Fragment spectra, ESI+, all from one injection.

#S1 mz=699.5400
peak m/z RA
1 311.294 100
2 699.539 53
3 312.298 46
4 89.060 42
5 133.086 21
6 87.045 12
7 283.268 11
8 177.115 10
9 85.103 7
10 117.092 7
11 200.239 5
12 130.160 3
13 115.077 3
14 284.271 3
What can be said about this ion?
Low-mass fragments fit 117.092 C6H13O2+, 89.060 C4H9O2+. Often a marker: 89.060 (polyethylene glycol unit); isomers are possible. Formula: undetermined. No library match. Eluted at 434 s.

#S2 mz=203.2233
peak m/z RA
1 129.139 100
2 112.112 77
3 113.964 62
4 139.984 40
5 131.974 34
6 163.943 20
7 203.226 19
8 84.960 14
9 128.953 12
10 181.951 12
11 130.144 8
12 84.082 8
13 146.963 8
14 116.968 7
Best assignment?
Tentatively Spermine, NCCCNCCCCNCCCN (C10H26N4, [M+H]+). Much of the strong signal is not assigned to this ion. Eluted at 479 s.

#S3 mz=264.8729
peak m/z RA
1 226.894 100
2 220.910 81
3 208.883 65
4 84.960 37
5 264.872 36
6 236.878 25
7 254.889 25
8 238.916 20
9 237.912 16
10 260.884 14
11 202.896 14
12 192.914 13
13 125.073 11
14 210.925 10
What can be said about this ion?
Reads as inorganic or metal-containing ion. Eluted at 469 s.

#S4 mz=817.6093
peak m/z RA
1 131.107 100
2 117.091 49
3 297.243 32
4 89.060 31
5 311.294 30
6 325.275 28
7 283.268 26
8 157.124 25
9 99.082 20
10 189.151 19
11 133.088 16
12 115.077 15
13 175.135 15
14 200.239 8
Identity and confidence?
Low-mass fragments fit 115.077 C6H11O2+, 89.060 C4H9O2+. Often a marker: 89.060 (polyethylene glycol unit); isomers are possible. Formula: undetermined. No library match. Eluted at 440 s.

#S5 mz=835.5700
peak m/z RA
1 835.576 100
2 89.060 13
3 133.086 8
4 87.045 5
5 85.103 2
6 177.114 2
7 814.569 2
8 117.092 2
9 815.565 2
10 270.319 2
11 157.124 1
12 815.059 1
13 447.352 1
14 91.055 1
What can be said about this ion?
Precursor loses HF to 815.565. Low-mass fragments fit 91.055 C7H7+, 89.060 C4H9O2+. Often a marker: 89.060 (polyethylene glycol unit); isomers are possible. Formula: undetermined. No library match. Eluted at 460 s.

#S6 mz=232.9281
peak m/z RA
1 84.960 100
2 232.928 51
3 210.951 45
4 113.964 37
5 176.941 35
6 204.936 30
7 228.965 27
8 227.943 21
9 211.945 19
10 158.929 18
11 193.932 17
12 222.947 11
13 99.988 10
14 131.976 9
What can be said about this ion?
Reads as inorganic or metal-containing ion. Eluted at 508 s.

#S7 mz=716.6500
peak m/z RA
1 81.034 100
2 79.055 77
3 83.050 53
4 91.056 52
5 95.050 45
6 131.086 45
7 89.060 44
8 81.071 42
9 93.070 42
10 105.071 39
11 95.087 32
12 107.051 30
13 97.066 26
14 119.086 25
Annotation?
Low-mass fragments fit 131.086 C10H11+, 119.086 C9H11+, 95.050 C6H7O+, 93.070 C7H9+, 89.060 C4H9O2+, 83.050 C5H7O+, 81.034 C5H5O+, 79.055 C6H7+. Often a marker: 89.060 (polyethylene glycol unit); isomers are possible. Formula: undetermined. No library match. Eluted at 466 s.

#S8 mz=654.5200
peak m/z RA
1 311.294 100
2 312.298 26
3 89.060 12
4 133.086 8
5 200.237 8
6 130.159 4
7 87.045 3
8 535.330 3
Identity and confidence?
Likely CCCCCCCCCCCCCCCCCC(=O)OCCOCCOCCOCCOCCOCCOCCOCCO or a close isomer (C34H68O10, [M+NH4]+). Eluted at 418 s.
Annotated peaks: 311.294 C20H39O2+ | 200.237 C13H30N+
Possible structures for C34H68O10 [M+NH4]+ (probability): CCCCCCCCCCCCCCCCCC(=O)OCCOCCOCCOCCOCCOCCOCCOCCO, p=73% | not listed, p=27%

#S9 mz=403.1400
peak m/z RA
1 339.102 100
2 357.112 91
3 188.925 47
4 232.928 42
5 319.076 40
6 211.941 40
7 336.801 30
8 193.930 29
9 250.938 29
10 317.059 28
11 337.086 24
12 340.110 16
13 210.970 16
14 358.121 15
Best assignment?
Precursor loses CH3NO to 358.121. Formula: undetermined. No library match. Eluted at 468 s.

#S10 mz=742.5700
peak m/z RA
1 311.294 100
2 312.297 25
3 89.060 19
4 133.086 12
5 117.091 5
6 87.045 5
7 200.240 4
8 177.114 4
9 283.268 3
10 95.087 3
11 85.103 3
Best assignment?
Tentatively CCCCCCCCCCCCCCCCCC(=O)OCCOCCOCCOCCOCCOCCOCCOCCOCCOCCO or a related isomer (C38H76O12, [M+NH4]+). Class: Fatty Acyls. Eluted at 423 s.
Annotated peaks: 311.294 C20H39O2+ | 117.091 C6H13O2+ | 89.060 C4H9O2+ | 87.045 C4H7O2+
Possible structures for C38H76O12 [M+NH4]+ (probability): CCCCCCCCCCCCCCCCCC(=O)OCCOCCOCCOCCOCCOCCOCCOCCOCCOCCO, p=67% | not listed, p=33%

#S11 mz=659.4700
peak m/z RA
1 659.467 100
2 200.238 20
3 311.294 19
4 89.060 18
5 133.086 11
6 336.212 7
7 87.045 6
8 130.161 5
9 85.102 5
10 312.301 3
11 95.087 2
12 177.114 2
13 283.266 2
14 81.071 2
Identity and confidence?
Composition C34H68NaO10+; not identified further. Another ion of the same compound would help confirm this. Eluted at 420 s.
Annotated peaks: 659.467 C34H68NaO10+ (precursor) | 311.294 C20H39O2+ | 95.087 C7H11+

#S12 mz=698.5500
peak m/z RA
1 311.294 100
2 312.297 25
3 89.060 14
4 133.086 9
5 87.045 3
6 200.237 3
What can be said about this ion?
Low-mass fragments fit 89.060 C4H9O2+. Tentative formulas, best first: C40H77NO6P+ 0.50. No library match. Eluted at 411 s.

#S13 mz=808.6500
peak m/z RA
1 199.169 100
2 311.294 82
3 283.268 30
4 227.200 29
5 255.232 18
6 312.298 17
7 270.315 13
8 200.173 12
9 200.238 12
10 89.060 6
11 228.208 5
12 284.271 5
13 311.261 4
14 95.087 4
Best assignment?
Best ion formula, uncertain: C44H90NO11+. Eluted at 443 s.
Annotated peaks: 311.294 C20H39O2+ | 270.315 C18H40N+ | 255.232 C16H31O2+ | 227.200 C14H27O2+ | 200.238 C13H30N+ | 199.169 C12H23O2+

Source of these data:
Organism: Homo sapiens
MS platform: Q Exactive
Study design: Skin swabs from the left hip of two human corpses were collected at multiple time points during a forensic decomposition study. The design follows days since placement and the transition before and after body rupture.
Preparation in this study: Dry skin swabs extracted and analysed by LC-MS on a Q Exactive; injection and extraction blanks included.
This injection: material: skin swab, left hip (dry swab); clinical group: pre rupture; time: 0 days since placement
Data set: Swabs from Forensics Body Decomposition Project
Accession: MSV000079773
